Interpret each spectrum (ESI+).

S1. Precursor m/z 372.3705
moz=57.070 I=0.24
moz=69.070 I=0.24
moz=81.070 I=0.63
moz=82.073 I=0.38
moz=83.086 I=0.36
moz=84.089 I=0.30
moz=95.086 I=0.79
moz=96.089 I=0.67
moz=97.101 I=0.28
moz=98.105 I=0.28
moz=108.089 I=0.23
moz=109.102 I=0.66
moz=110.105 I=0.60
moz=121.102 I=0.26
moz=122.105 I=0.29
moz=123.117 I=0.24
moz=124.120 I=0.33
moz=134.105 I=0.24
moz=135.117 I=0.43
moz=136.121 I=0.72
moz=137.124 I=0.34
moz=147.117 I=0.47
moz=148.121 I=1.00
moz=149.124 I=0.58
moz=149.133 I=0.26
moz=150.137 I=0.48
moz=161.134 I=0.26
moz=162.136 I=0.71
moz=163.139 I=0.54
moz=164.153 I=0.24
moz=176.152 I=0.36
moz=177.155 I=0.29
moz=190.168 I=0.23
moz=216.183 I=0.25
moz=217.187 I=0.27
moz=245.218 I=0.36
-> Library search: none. No formula scored well. Fragments with one fitting formula: 161.134 C12H17+, 149.133 C11H17+, 147.117 C11H15+, 135.117 C10H15+, 123.117 C9H15+, 121.102 C9H13+, 109.102 C8H13+, 97.101 C7H13+, 95.086 C7H11+, 83.086 C6H11+, 81.070 C6H9+, 69.070 C5H9+, 57.070 C4H9+. The spectrum may be mixed. Elutes at 21.5 min. CE 27.5.

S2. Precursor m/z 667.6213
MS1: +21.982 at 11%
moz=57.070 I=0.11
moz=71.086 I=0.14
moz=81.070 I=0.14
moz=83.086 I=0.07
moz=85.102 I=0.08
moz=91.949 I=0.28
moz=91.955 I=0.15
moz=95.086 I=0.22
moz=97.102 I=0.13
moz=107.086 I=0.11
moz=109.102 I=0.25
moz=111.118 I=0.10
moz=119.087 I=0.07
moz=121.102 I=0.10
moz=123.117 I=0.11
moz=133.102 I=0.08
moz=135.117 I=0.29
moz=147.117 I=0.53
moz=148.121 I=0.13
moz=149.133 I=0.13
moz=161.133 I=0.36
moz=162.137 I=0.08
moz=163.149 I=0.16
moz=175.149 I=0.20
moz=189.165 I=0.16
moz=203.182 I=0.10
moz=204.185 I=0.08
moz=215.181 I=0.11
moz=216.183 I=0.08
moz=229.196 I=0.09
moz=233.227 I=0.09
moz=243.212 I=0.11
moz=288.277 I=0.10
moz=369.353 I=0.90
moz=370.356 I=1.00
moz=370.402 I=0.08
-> Composition C45H80NO2+; not identified further. What was isolated is the M+1 isotope of that ion. (p = 0.98). Elutes at 22.0 min. CE 27.5.

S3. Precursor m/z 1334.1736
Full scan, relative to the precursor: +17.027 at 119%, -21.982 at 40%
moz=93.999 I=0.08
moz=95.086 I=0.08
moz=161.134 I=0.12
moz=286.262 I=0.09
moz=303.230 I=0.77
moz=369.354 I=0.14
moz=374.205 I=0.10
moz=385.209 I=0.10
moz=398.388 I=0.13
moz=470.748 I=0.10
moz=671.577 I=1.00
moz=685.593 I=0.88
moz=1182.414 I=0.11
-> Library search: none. No formula scored well. Fragments with one fitting formula: 161.134 C12H17+, 95.086 C7H11+. Elutes at 21.8 min. CE 27.5.

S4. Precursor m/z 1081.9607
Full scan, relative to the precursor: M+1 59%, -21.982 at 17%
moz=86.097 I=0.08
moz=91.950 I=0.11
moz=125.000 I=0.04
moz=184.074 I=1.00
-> Ion formula probably C65H130N2O7P+. (p = 0.71). Elutes at 21.8 min. CE 27.5.
Peak formulas, by exact mass: m/z 184.074 C5H15NO4P+ | m/z 125.000 C2H6O4P+ | m/z 86.097 C5H12N+

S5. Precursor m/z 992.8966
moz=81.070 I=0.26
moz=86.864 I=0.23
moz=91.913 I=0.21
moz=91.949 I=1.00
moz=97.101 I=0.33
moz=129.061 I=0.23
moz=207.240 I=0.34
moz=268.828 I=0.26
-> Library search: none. No formula scored well. Fragments with one fitting formula: 97.101 C7H13+, 81.070 C6H9+. Elutes at 21.9 min. CE 27.5.

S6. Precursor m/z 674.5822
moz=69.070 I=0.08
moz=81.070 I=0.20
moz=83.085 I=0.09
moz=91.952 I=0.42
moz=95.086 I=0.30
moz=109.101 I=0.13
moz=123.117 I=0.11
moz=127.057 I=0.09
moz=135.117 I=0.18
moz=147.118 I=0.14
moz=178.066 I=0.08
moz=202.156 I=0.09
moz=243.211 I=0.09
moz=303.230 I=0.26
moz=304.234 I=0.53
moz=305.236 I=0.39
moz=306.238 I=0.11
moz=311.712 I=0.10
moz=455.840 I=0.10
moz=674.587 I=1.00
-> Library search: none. No formula scored well. Fragments with one fitting formula: 147.118 C11H15+, 135.117 C10H15+, 123.117 C9H15+, 109.101 C8H13+, 95.086 C7H11+, 83.085 C6H11+, 81.070 C6H9+, 69.070 C5H9+. Elutes at 21.5 min. CE 27.5.

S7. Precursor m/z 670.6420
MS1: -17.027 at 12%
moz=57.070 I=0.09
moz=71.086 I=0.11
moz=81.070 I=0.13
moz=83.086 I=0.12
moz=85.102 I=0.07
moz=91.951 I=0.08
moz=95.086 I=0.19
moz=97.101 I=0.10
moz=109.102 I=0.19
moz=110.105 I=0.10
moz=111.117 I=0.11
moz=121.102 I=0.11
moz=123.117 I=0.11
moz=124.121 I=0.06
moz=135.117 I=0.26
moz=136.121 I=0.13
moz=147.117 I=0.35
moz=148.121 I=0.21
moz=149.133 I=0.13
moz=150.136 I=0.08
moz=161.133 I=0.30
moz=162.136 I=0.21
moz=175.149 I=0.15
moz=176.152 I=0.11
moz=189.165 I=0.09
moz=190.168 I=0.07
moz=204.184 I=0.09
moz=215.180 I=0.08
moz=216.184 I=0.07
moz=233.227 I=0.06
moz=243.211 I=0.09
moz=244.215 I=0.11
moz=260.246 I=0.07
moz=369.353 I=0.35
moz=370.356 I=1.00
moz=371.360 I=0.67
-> Ion formula probably C45H82NO2+. What was isolated is the M+2 isotope of that ion. (p = 0.76). Elutes at 21.8 min. CE 27.5.

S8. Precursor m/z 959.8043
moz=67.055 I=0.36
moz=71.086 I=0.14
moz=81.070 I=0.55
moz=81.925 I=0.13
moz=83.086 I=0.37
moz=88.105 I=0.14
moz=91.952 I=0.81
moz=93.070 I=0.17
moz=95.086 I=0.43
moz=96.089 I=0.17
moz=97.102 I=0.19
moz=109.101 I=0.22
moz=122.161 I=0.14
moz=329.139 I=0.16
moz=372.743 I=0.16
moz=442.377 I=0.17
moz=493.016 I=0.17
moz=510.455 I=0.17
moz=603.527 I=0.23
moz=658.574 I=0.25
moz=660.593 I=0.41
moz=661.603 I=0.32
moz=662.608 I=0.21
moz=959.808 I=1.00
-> Composition C61H108NaO6+; not identified further. Another ion of the same compound would help confirm this. (p = 0.97) The spectrum may be mixed. Elutes at 21.4 min. CE 27.5.
Peak formulas, by exact mass: m/z 959.808 precursor | m/z 109.101 C8H13+ | m/z 97.102 C7H13+ | m/z 95.086 C7H11+ | m/z 93.070 C7H9+ | m/z 83.086 C6H11+ | m/z 81.070 C6H9+ | m/z 71.086 C5H11+ | m/z 67.055 C5H7+

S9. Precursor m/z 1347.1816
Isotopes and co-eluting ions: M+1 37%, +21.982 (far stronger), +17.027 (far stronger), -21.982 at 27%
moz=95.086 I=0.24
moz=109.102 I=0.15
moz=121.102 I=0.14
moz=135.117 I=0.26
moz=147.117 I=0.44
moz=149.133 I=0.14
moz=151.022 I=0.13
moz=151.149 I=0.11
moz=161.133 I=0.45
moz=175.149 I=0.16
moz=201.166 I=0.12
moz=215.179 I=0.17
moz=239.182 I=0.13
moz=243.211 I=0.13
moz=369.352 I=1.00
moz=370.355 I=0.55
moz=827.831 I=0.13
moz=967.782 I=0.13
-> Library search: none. No formula scored well. Fragments with one fitting formula: 161.133 C12H17+, 151.149 C11H19+, 149.133 C11H17+, 147.117 C11H15+, 135.117 C10H15+, 121.102 C9H13+, 109.102 C8H13+, 95.086 C7H11+. Elutes at 21.4 min. CE 27.5.

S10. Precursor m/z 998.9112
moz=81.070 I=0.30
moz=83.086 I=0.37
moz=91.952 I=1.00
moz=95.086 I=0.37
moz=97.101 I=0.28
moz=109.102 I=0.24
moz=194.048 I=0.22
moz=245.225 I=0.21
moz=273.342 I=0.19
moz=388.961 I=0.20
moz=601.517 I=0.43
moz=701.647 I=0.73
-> Composition C64H120NO6+; not identified further. (p = 0.97). Elutes at 21.9 min. CE 27.5.
Peak formulas, by exact mass: m/z 701.647 C46H85O4+ | m/z 601.517 C39H69O4+ | m/z 109.102 C8H13+ | m/z 97.101 C7H13+ | m/z 95.086 C7H11+ | m/z 83.086 C6H11+ | m/z 81.070 C6H9+

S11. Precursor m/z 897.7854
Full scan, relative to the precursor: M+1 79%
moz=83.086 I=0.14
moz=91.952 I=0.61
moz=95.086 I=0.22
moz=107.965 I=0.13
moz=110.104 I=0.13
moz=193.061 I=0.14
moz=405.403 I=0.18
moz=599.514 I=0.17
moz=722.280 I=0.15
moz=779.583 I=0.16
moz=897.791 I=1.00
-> Ion formula probably C56H106NaO6+. Another ion of the same compound would help confirm this. Much of the strong signal is not assigned to this ion. Elutes at 21.6 min. CE 27.5.

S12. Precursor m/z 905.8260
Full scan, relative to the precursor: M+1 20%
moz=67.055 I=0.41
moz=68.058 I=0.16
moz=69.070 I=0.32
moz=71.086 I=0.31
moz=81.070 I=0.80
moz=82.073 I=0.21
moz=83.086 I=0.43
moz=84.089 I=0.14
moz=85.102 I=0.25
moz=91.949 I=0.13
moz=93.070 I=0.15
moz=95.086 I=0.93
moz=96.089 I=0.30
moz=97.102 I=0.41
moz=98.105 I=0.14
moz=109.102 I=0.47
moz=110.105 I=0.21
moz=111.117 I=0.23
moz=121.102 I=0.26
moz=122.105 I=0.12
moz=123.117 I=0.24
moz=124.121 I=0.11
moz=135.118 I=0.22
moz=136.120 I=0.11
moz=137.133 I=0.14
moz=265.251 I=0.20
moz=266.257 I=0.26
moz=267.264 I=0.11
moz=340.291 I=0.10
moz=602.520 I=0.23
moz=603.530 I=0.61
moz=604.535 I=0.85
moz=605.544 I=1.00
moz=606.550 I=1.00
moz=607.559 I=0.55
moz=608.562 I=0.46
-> Ion formula probably C56H109N2O6+. Another ion of the same compound would help confirm this. (p = 0.84). Elutes at 21.2 min. CE 27.5.
Peak formulas, by exact mass: m/z 608.562 C38H74NO4+ | m/z 606.550 C38H72NO4+ | m/z 605.544 C34H73N2O6+ | m/z 604.535 C38H70NO4+ | m/z 603.530 C34H71N2O6+ | m/z 137.133 C10H17+ | m/z 135.118 C10H15+ | m/z 123.117 C9H15+ | m/z 121.102 C9H13+ | m/z 111.117 C8H15+ | m/z 109.102 C8H13+ | m/z 97.102 C7H13+ | m/z 95.086 C7H11+ | m/z 93.070 C7H9+ | m/z 85.102 C6H13+ | m/z 83.086 C6H11+ | m/z 81.070 C6H9+ | m/z 71.086 C5H11+ | m/z 69.070 C5H9+ | m/z 67.055 C5H7+

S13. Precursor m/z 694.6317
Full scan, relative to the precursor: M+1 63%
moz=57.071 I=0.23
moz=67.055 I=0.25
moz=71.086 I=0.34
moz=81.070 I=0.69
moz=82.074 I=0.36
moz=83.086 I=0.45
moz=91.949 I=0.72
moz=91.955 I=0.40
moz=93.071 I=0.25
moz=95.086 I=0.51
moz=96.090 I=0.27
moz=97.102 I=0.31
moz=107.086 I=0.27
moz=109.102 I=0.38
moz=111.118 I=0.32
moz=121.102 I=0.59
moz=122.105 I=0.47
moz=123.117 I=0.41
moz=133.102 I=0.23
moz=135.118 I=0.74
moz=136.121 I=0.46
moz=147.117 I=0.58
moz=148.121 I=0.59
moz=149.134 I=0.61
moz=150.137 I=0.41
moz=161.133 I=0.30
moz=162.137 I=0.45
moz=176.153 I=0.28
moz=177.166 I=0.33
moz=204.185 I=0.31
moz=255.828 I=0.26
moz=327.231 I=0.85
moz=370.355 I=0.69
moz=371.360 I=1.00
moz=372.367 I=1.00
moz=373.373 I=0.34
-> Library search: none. No formula scored well. Fragments with one fitting formula: 161.133 C12H17+, 149.134 C11H17+, 135.118 C10H15+, 133.102 C10H13+, 123.117 C9H15+, 121.102 C9H13+, 111.118 C8H15+, 109.102 C8H13+, 107.086 C8H11+, 97.102 C7H13+, 95.086 C7H11+, 93.071 C7H9+, 83.086 C6H11+, 81.070 C6H9+, 71.086 C5H11+, 67.055 C5H7+, 57.071 C4H9+. Elutes at 21.4 min. CE 27.5.

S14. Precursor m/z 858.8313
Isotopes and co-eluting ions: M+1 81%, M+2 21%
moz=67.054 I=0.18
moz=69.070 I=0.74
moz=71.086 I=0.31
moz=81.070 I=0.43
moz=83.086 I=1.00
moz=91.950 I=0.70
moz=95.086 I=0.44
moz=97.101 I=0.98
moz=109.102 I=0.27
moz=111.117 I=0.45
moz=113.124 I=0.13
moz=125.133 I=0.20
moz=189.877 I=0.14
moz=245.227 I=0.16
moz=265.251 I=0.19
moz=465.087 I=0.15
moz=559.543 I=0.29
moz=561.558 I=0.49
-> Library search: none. No formula scored well. Fragments with one fitting formula: 125.133 C9H17+, 111.117 C8H15+, 109.102 C8H13+, 97.101 C7H13+, 95.086 C7H11+, 83.086 C6H11+, 81.070 C6H9+, 71.086 C5H11+, 69.070 C5H9+, 67.054 C5H7+. Elutes at 21.9 min. CE 27.5.

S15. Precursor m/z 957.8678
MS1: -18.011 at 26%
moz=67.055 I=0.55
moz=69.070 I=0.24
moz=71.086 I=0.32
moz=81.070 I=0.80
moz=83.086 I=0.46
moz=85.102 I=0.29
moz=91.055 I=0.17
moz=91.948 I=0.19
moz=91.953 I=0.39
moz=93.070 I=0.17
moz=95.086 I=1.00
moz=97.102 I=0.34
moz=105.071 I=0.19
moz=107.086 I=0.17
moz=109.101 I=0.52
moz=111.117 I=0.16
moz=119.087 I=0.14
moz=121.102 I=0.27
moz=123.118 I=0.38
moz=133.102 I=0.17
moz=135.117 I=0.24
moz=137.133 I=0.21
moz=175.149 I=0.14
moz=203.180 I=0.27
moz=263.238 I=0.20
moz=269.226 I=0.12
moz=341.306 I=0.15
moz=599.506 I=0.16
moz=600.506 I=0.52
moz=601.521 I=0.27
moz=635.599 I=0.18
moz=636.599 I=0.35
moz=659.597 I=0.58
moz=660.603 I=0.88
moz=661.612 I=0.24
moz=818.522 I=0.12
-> Composition C61H114NO6+; not identified further. What was isolated is the M+1 isotope of that ion. (p = 0.97). Elutes at 21.7 min. CE 27.5.

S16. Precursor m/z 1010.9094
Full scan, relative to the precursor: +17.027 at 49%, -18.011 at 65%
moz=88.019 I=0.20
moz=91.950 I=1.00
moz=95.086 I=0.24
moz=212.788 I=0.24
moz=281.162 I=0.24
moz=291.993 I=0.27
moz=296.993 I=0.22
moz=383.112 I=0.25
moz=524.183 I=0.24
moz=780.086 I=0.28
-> Ion formula probably C65H120NO6+. Much of the strong signal is not assigned to this ion. Elutes at 21.9 min. CE 27.5.

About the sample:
Species: Mus musculus
MS platform: Thermo Q Exactive Orbitrap
Medium: high-fat diet
Treatment: dimethyl fumarate
Material: blood plasma
Run details: diet: HFD; chromatography: Reversed phase; Thermo Acclaim C30 (150 x 2.1mm,3um); sample source: Plasma
Study: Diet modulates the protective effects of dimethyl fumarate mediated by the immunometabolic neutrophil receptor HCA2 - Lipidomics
